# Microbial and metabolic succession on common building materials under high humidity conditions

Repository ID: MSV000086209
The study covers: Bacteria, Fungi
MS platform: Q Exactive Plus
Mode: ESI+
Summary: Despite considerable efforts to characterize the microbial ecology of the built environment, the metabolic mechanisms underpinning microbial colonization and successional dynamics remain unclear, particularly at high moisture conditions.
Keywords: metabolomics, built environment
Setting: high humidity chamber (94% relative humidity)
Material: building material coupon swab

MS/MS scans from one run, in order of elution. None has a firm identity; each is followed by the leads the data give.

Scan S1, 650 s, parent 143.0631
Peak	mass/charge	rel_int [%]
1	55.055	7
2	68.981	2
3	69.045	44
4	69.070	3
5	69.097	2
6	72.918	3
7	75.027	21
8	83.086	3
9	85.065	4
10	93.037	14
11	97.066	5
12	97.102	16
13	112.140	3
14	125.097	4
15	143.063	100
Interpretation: Tentative composition C6H11N2S+. The call may need more than this one scan.
Assigned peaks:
  55.055 = C4H7+ (C2H4N2S lost)
  69.045 = C3H5N2+ (C3H6S lost)
  69.070 = C5H9+ (CH2N2S lost)
  75.027 = C3H7S+ (C3H4N2 lost)
  83.086 = C6H11+ (N2S lost)
  143.063 = C6H11N2S+ precursor
Chance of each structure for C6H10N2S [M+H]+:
  3-imidazol-1-ylpropane-1-thiol, SCCCn1ccnc1 (0.26)
  something else (0.74)

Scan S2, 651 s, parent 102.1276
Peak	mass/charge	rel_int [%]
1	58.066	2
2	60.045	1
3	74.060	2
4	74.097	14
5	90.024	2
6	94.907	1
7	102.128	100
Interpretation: Likely Triethylamine, CCN(CC)CC (C6H15N, [M+H]+). Class: Organonitrogen compounds.
Assigned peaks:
  58.066 = C3H8N+ (C3H8 lost)
  74.097 = C4H12N+ (C2H4 lost)
  102.128 = C6H16N+ precursor
Chance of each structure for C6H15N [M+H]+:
  Triethylamine, CCN(CC)CC (0.80)
  something else (0.20)

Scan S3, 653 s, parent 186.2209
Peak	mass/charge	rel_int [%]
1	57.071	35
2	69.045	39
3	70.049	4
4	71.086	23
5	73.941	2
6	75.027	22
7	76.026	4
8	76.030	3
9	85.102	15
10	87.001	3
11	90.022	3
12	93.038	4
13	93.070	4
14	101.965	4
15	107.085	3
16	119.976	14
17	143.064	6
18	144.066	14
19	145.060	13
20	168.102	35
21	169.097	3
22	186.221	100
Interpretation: The ion is C12H28N+.

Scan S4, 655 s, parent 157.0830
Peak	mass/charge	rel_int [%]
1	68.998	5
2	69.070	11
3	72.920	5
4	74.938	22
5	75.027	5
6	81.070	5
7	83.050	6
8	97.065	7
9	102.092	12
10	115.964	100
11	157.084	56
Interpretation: The ion is C6H14NaO3+. This ion alone may not settle the call. Much of the strong signal is not assigned to this ion.

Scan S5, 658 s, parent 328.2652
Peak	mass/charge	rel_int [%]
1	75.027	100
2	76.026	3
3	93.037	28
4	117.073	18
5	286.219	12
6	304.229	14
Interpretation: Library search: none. Formula candidates: C19H38NOS+ (score 0.32, explains 68%). Losses from the precursor: C3H6 to 286.219.

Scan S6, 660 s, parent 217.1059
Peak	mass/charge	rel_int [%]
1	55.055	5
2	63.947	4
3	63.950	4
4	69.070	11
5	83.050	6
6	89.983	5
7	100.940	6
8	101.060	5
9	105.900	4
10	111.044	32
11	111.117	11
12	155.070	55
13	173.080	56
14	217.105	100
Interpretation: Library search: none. Formula candidates: C10H17O5+ (score 0.84, explains 76%). If right, neutral C10H16O5, [M+H]+. Under C10H17O5+: main product ions: 173.080 C8H13O4+, 155.070 C8H11O3+, 111.117 C8H15+, 111.044 C6H7O2+, 101.060 C5H9O2+, 83.050 C5H7O+, 69.070 C5H9+, 55.055 C4H7+.

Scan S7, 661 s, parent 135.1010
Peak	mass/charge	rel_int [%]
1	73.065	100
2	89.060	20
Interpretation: Likely 2-(2-Ethoxyethoxy)ethanol, CCOCCOCCO (C6H14O3, [M+H]+). Class: Organooxygen compounds.
Assigned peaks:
  73.065 = C4H9O+ (*CCOCC)
  89.060 = C4H9O2+ (C2H6O lost)
Chance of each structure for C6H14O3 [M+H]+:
  2-(2-Ethoxyethoxy)ethanol, CCOCCOCCO (0.80)
  something else (0.20)

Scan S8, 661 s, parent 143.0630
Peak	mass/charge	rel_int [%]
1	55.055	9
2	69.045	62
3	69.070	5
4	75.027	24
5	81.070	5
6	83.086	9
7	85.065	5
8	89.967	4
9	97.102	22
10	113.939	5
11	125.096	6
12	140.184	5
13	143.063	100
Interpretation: Tentative composition C6H11N2S+. This scan alone may not settle the call.
Assigned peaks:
  55.055 = C4H7+ (C2H4N2S lost)
  69.045 = C3H5N2+ (C3H6S lost)
  69.070 = C5H9+ (CH2N2S lost)
  75.027 = C3H7S+ (C3H4N2 lost)
  81.070 = C6H9+ (H2N2S lost)
  83.086 = C6H11+ (N2S lost)
  143.063 = C6H11N2S+ precursor
Chance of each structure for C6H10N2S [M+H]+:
  3-imidazol-1-ylpropane-1-thiol, SCCCn1ccnc1 (0.39)
  something else (0.61)

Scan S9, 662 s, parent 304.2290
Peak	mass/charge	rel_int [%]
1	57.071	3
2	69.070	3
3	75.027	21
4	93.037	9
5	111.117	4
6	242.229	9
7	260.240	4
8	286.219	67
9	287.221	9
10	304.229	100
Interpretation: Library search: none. Formula candidates: C16H34NO2S+ (score 0.40, explains 78%). Losses from the precursor: H2O to 286.219. Low-mass fragments fit 111.117 C8H15+.

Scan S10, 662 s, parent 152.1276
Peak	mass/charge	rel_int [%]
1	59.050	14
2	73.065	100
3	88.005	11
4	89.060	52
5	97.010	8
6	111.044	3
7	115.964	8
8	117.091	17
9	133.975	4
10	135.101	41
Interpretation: Likely 2-(2-Ethoxyethoxy)ethanol, CCOCCOCCO (C6H14O3, [M+NH4]+).
Assigned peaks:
  59.050 = C3H7O+ (C3H11NO2 lost)
  73.065 = C4H9O+ (*CCOCC)
  89.060 = C4H9O2+ (C2H9NO lost)
  117.091 = C6H13O2+ (H2O + NH3 lost)
  135.101 = C6H15O3+ (NH3 lost)
Chance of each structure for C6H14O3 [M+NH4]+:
  2-(2-Ethoxyethoxy)ethanol, CCOCCOCCO (0.80)
  something else (0.20)

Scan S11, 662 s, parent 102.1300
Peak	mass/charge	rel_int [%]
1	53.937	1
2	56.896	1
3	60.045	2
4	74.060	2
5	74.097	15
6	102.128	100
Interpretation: C6H16N+; most likely C6H15N as [M+H]+. No structure assigned. Class: Organonitrogen compounds.
Assigned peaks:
  74.097 = C4H12N+ (C2H4 lost)
  102.128 = C6H16N+ precursor
Chance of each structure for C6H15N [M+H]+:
  Triethylamine, CCN(CC)CC (0.24)
  hexylamine, CCCCCCN (0.03)
  something else (0.73)

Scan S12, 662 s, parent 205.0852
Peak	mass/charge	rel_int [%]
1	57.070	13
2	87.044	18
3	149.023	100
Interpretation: The ion is C12H13O3+.
Assigned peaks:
  57.070 = C4H9+
  87.044 = C4H7O2+
  149.023 = C8H5O3+ (C4H8 lost)
Chance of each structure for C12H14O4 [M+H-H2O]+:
  Diethyl phthalate, CCOC(=O)c1ccccc1C(=O)OCC (0.30)
  Monobutyl phthalate, CCCCOC(=O)c1ccccc1C(=O)O (0.07)
  something else (0.63)

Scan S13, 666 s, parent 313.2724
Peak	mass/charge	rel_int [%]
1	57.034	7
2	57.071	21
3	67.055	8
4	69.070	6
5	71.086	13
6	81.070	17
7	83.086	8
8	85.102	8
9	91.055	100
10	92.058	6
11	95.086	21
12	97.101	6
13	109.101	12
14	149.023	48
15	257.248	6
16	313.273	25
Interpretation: Tentatively the lipid MG 16:0 (C19H38O4, [M+H-H2O]+).
Assigned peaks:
  57.034 = C3H5O+
  57.071 = C4H9+
  67.055 = C5H7+
  69.070 = C5H9+
  71.086 = C5H11+
  81.070 = C6H9+
  83.086 = C6H11+
  85.102 = C6H13+
  91.055 = C7H7+
  95.086 = C7H11+
  97.101 = C7H13+
  109.101 = C8H13+
  257.248 = C16H33O2+ (C3H4O lost)
  313.273 = C19H37O3+ precursor

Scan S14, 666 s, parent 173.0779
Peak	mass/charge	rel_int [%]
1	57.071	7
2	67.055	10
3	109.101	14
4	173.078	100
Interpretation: Tentative composition C6H14NaO4+.
Assigned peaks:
  57.071 = C4H9+
  67.055 = C5H7+
  173.078 = C6H14NaO4+ precursor
Chance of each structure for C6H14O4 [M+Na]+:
  Triethylene glycol, OCCOCCOCCO (0.34)
  something else (0.66)

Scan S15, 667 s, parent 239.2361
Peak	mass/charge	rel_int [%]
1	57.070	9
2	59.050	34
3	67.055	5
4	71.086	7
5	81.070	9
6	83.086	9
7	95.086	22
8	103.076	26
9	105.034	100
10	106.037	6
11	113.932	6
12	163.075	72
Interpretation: The ion is C16H31O+.

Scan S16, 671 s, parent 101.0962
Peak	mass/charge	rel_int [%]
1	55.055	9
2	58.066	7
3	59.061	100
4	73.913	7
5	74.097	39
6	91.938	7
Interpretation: Tentative composition C6H13O+. This scan alone may not settle the call. Much of the strong signal is not assigned to this ion.

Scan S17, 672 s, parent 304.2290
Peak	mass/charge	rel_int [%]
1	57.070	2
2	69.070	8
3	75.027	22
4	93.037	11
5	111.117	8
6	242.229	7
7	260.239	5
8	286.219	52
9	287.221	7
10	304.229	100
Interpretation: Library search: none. Formula candidates: C16H34NO2S+ (score 0.40, explains 84%). Losses from the precursor: H2O to 286.219. Low-mass fragments fit 111.117 C8H15+, 69.070 C5H9+.

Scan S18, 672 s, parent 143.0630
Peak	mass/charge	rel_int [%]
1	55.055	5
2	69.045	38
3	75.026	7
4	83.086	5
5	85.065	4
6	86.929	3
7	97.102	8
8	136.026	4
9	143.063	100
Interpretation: C6H11N2S+; most likely C6H10N2S as [M+H]+. No structure assigned. This scan alone may not settle the call.
Assigned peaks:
  55.055 = C4H7+ (C2H4N2S lost)
  69.045 = C3H5N2+ (C3H6S lost)
  75.026 = C3H7S+ (C3H4N2 lost)
  83.086 = C6H11+ (N2S lost)
  143.063 = C6H11N2S+ precursor
Chance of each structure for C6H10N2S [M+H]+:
  3-imidazol-1-ylpropane-1-thiol, SCCCn1ccnc1 (0.30)
  something else (0.70)

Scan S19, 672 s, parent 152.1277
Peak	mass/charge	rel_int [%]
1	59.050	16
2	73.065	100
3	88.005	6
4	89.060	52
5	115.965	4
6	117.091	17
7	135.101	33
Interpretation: Likely 2-(2-Ethoxyethoxy)ethanol, CCOCCOCCO (C6H14O3, [M+NH4]+). Class: Organooxygen compounds.
Assigned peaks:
  59.050 = C3H7O+ (C3H11NO2 lost)
  73.065 = C4H9O+ (*CCOCC)
  89.060 = C4H9O2+ (C2H9NO lost)
  117.091 = C6H13O2+ (H2O + NH3 lost)
  135.101 = C6H15O3+ (NH3 lost)
Chance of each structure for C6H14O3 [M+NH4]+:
  2-(2-Ethoxyethoxy)ethanol, CCOCCOCCO (0.81)
  something else (0.19)

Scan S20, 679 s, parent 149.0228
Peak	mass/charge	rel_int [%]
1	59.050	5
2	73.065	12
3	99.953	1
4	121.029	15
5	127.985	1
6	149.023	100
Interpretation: The ion is C8H5O3+.

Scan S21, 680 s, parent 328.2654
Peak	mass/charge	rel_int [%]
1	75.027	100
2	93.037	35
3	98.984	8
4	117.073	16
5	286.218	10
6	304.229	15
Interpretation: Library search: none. Formula candidates: C19H38NOS+ (score 0.16, explains 66%).

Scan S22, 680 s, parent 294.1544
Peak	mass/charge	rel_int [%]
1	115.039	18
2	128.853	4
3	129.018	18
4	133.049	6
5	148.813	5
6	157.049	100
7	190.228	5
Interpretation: Likely Triethyl citrate, CCOC(=O)CC(O)(CC(=O)OCC)C(=O)OCC (C12H20O7, [M+NH4]+). Class: Carboxylic acids and derivatives.
Assigned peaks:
  115.039 = C5H7O3+
  129.018 = C5H5O4+
  133.049 = C5H9O4+
  157.049 = C7H9O4+
Chance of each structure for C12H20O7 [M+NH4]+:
  Triethyl citrate, CCOC(=O)CC(O)(CC(=O)OCC)C(=O)OCC (0.87)
  something else (0.13)
